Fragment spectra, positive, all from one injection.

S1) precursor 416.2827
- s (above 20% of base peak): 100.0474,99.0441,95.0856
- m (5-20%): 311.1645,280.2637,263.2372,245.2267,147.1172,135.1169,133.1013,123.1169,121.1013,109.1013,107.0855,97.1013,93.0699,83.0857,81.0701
The ion is C22H42NO4S+. This scan alone may not settle the call. Eluted at 10.5 min.
Assigned peaks: 81.0701 = C6H9+; 83.0857 = C6H11+; 93.0699 = C7H9+; 95.0856 = C7H11+; 97.1013 = C7H13+; 99.0441 = C5H7O2+; 107.0855 = C8H11+; 109.1013 = C8H13+; 121.1013 = C9H13+; 123.1169 = C9H15+; 133.1013 = C10H13+; 135.1169 = C10H15+; 147.1172 = C11H15+; 245.2267 = C18H29+; 263.2372 = C18H31O+; 280.2637 = C18H34NO+

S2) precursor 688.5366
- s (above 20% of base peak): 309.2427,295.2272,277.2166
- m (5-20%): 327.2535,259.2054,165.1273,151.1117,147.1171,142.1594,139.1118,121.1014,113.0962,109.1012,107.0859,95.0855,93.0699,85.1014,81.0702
Formula candidates: C38H74NO9+ (score 0.63, explains 100%). If right, neutral C38H73NO9, [M+H]+. If C38H74NO9+: fragments: 327.2535 C19H35O4+, 309.2427 C19H33O3+, 295.2272 C18H31O3+, 277.2166 C18H29O2+, 259.2054 C18H27O+, 165.1273 C11H17O+, 151.1117 C10H15O+, 147.1171 C11H15+, 142.1594 C9H20N+, 139.1118 C9H15O+, 121.1014 C9H13+, 113.0962 C7H13O+, 109.1012 C8H13+, 107.0859 C8H11+, 95.0855 C7H11+, 93.0699 C7H9+, 85.1014 C6H13+, 81.0702 C6H9+. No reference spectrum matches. Eluted at 11.6 min.

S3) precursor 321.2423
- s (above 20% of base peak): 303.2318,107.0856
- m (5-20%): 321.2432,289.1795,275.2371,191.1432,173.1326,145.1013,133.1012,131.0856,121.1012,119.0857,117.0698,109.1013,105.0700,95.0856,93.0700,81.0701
[M+H]+ of C20H32O3; a weak lead is 12,15-Epoxy-13,14-dimethyloctadeca-12,14,16-trienoic acid, CC=Cc1oc(CCCCCCCCCCC(=O)O)c(C)c1C or something close to it. Eluted at 10.5 min.
Chance of each structure for C20H32O3 [M+H]+: 12,15-Epoxy-13,14-dimethyloctadeca-12,14,16-trienoic acid, CC=Cc1oc(CCCCCCCCCCC(=O)O)c(C)c1C, p=55%; 6-Oxocativic acid, CC1=CC(=O)C2C(C)(C)CCCC2(C)C1CCC(C)CC(=O)O, p=6%; none of these, p=39%
Assigned peaks: 81.0701 = C6H9+; 93.0700 = C7H9+; 95.0856 = C7H11+; 105.0700 = C8H9+; 107.0856 = C8H11+; 109.1013 = C8H13+; 117.0698 = C9H9+; 119.0857 = C9H11+; 121.1012 = C9H13+; 131.0856 = C10H11+; 133.1012 = C10H13+; 145.1013 = C11H13+; 173.1326 = C13H17+; 191.1432 = C13H19O+; 275.2371 = C19H31O+ loss of CH2O2; 303.2318 = C20H31O2+ loss of H2O; 321.2432 = C20H33O3+ (precursor)

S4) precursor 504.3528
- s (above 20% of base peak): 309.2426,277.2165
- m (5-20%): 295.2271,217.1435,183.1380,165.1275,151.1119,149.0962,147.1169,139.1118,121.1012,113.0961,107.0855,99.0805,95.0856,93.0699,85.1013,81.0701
Ion C26H50NO8+, likely [M+NH4]+ of C26H46O8; structure open. Eluted at 10.5 min.
Assigned peaks: 81.0701 = C6H9+; 85.1013 = C6H13+; 93.0699 = C7H9+; 95.0856 = C7H11+; 99.0805 = C6H11O+; 107.0855 = C8H11+; 113.0961 = C7H13O+; 121.1012 = C9H13+; 139.1118 = C9H15O+; 147.1169 = C11H15+; 149.0962 = C10H13O+; 151.1119 = C10H15O+; 165.1275 = C11H17O+; 183.1380 = C11H19O2+; 217.1435 = C11H21O4+; 277.2165 = C18H29O2+; 295.2271 = C18H31O3+; 309.2426 = C19H33O3+

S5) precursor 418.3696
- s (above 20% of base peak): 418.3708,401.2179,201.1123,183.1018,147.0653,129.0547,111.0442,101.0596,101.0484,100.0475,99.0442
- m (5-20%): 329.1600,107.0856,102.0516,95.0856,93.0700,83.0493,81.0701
Fragments with one fitting formula: 147.0653 C6H11O4+, 129.0547 C6H9O3+, 111.0442 C6H7O2+, 107.0856 C8H11+, 101.0596 C5H9O2+, 99.0442 C5H7O2+, 95.0856 C7H11+, 93.0700 C7H9+, 83.0493 C5H7O+, 81.0701 C6H9+. No confident formula. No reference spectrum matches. Eluted at 10.4 min.

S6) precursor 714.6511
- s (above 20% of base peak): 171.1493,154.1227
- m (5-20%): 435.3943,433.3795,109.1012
Formula candidates: C45H84N3O3+ (score 0.51, explains 93%). If right, neutral C45H83N3O3, [M+H]+. If C45H84N3O3+: main product ions: 435.3943 C27H51N2O2+, 433.3795 C27H49N2O2+, 171.1493 C9H19N2O+, 154.1227 C9H16NO+, 109.1012 C8H13+. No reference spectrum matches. Eluted at 12.7 min.

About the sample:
Source given for the study: environmental samples
Acquired on: Q Exactive
Study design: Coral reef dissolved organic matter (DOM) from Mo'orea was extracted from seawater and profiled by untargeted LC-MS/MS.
Setting: coral reef, Mo'orea
Material: seawater DOM (PPL extract)
Method: Q Exactive LC-MS/MS, PPL extract
Dataset: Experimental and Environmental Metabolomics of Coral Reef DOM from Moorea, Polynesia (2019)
